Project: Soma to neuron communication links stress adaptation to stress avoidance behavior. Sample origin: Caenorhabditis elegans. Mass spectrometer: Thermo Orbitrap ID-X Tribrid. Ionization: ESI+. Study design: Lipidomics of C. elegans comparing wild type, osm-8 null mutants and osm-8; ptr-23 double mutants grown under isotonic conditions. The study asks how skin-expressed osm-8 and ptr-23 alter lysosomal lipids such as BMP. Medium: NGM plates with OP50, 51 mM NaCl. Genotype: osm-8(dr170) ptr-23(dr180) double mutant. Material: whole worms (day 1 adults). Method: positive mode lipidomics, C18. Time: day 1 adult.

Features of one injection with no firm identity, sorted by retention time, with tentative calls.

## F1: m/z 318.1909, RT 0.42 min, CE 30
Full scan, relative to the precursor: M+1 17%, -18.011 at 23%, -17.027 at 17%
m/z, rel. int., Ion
264.9709, 0.22, 
157.0865, 0.57, C8H13O3+ (C7H15NO3 lost)
123.0805, 0.34, C8H11O+ (C7H17NO5 lost)
115.0752, 0.44, C6H11O2+
113.0596, 0.48, C6H9O2+
101.0594, 0.54, C5H9O2+
99.0438, 1.00, C5H7O2+
97.0648, 0.70, C6H9O+
-> Best ion formula, uncertain: C15H28NO6+.

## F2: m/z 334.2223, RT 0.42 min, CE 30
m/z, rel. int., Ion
133.0263, 0.23, 
131.0702, 0.48, C6H11O3+
123.0789, 0.23, 
115.0751, 0.43, C6H11O2+
113.0596, 0.52, C6H9O2+
111.0812, 0.28, C7H11O+
109.0648, 0.31, C7H9O+
101.0596, 0.55, C5H9O2+
99.0441, 0.26, C5H7O2+
97.0649, 1.00, C6H9O+
95.0853, 0.25, C7H11+
93.0698, 0.27, C7H9+
69.0703, 0.23, C5H9+
-> Ion C16H32NO6+, likely [M+NH4]+ of C16H28O6; structure open. The spectrum may be mixed.

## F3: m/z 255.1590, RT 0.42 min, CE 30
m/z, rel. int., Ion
219.1381, 0.62, C14H19O2+ (2 H2O lost)
194.8872, 0.64, 
191.1066, 0.87, C12H15O2+ (C2H8O2 lost)
177.1265, 0.67, C12H17O+ (C2H6O3 lost)
167.1056, 0.86, C10H15O2+ (C4H8O2 lost)
146.9621, 0.64, 
123.0806, 0.75, C8H11O+ (C6H12O3 lost)
111.0438, 1.00, C6H7O2+ (C8H16O2 lost)
99.0435, 0.96, C5H7O2+ (C9H16O2 lost)
97.0646, 0.61, C6H9O+ (C8H14O3 lost)
87.0110, 0.60, 
-> Best ion formula, uncertain: C14H23O4+. The spectrum may be mixed.
Candidates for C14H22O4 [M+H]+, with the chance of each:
  aspergillide A, CC1CCCC=CC2CCC(O)C(CC(=O)O1)O2, p=8%
  CC1CCCC2(CCC(=O)C3(CCC(C)O3)O2)O1, p=3%
  none of these, p=89%

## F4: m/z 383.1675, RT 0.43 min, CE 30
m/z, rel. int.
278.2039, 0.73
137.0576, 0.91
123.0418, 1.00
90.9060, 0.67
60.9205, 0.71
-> Best ion formula, uncertain: C17H28NaO8+. Another ion of the same compound would help confirm this. The spectrum may be mixed.

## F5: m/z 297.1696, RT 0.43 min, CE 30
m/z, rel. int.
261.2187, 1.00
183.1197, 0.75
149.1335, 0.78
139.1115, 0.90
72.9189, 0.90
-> Best ion formula, uncertain: C16H25O5+. Another ion of the same compound would help confirm this. Much of the strong signal is not assigned to this ion. The spectrum may be mixed.

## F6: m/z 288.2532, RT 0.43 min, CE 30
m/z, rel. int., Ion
227.2005, 0.21, C14H27O2+ (C2H7NO lost)
225.2606, 0.18, 
225.1124, 0.22, 
106.0859, 1.00, C4H12NO2+ (C12H22O lost)
102.9150, 0.15, 
91.8929, 0.17, 
88.0756, 0.29, C4H10NO+
60.0057, 0.15, 
-> [M+H]+ of C16H33NO3; probably Lauryl diethanolamide, CCCCCCCCCCCC(=O)N(CCO)CCO or a near isomer. This scan alone may not settle the call. The spectrum may be mixed.
Candidates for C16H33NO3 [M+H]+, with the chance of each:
  Lauryl diethanolamide, CCCCCCCCCCCC(=O)N(CCO)CCO, p=44%
  none of these, p=56%

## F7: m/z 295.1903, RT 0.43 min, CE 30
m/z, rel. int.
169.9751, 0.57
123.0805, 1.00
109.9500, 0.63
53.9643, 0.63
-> Best ion formula, uncertain: C17H27O4+. The spectrum may be mixed.

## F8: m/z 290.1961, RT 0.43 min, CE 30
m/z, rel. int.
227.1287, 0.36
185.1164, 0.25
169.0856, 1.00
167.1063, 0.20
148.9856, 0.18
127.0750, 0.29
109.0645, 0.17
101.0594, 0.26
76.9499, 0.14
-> Ion C14H28NO5+, likely [M+NH4]+ of C14H24O5; structure open. Much of the strong signal is not assigned to this ion. The spectrum may be mixed.

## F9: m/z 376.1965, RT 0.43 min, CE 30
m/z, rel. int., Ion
288.3148, 0.40, 
169.0872, 0.41, 
127.0744, 0.37, C7H11O2+
125.0953, 0.40, C8H13O+
115.0761, 0.56, C6H11O2+
113.0598, 0.80, C6H9O2+
101.0599, 0.37, C5H9O2+
99.0442, 1.00, C5H7O2+
97.0645, 0.74, C6H9O+
88.1119, 0.94, 
-> Best ion formula, uncertain: C17H30NO8+. The spectrum may be mixed.

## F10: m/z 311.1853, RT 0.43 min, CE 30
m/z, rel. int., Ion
287.0789, 0.85, 
272.9938, 0.86, 
181.0845, 0.85, 
149.0392, 0.85, 
123.0802, 0.99, C8H11O+ (C9H16O4 lost)
97.0649, 1.00, C6H9O+
-> Best ion formula, uncertain: C17H27O5+. This scan alone may not settle the call. The spectrum may be mixed.

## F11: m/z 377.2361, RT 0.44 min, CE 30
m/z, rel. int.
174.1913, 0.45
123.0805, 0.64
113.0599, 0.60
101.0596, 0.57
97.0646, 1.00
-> Best ion formula, uncertain: C18H34NO7+. The selected precursor is its M+1 isotope peak. The spectrum may be mixed.

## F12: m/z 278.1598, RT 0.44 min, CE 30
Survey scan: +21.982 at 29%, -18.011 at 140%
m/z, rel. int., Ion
218.9940, 0.26, 
115.0755, 1.00, C6H11O2+ (C6H13NO4 lost)
104.9919, 0.30, 
101.0592, 0.28, C5H9O2+ (C7H15NO4 lost)
97.0646, 0.65, C6H9O+ (C6H15NO5 lost)
-> Best ion formula, uncertain: C12H24NO6+.

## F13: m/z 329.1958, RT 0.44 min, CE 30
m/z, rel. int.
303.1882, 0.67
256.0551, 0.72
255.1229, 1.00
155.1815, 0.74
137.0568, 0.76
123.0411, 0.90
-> Best ion formula, uncertain: C17H29O6+. Another ion of the same compound would help confirm this. Much of the strong signal is not assigned to this ion. The spectrum may be mixed.

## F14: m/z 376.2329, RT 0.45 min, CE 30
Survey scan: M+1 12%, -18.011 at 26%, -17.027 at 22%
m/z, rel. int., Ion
345.9069, 0.39, 
296.9377, 0.42, 
286.8625, 0.36, 
222.8880, 0.40, 
168.8713, 0.36, 
162.9645, 0.37, 
123.0811, 0.45, C8H11O+
109.0642, 0.58, C7H9O+
101.0593, 0.41, C5H9O2+
99.0440, 1.00, C5H7O2+
97.0647, 0.36, C6H9O+
88.1118, 0.71, C5H14N+
60.9043, 0.38, 
59.0602, 0.49, 
-> Best ion formula, uncertain: C18H34NO7+. This scan alone may not settle the call.

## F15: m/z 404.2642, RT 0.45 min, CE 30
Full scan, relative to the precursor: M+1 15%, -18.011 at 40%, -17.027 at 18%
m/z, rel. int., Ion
113.0598, 0.41, C6H9O2+
99.0442, 0.38, C5H7O2+
88.1121, 1.00, C5H14N+
59.9514, 0.32, 
-> Best ion formula, uncertain: C20H38NO7+.

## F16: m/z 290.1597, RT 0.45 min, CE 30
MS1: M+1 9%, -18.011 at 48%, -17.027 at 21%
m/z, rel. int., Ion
270.3309, 0.14, 
269.8800, 0.12, 
244.8993, 0.12, 
227.1291, 0.23, 
169.0860, 1.00, C9H13O3+ (C4H11NO3 lost)
159.0220, 0.14, 
139.1126, 0.21, 
127.0760, 0.28, C7H11O2+ (C6H13NO4 lost)
81.9581, 0.12, 
-> Ion C13H24NO6+, likely [M+NH4]+ of C13H20O6; structure open. This scan alone may not settle the call.
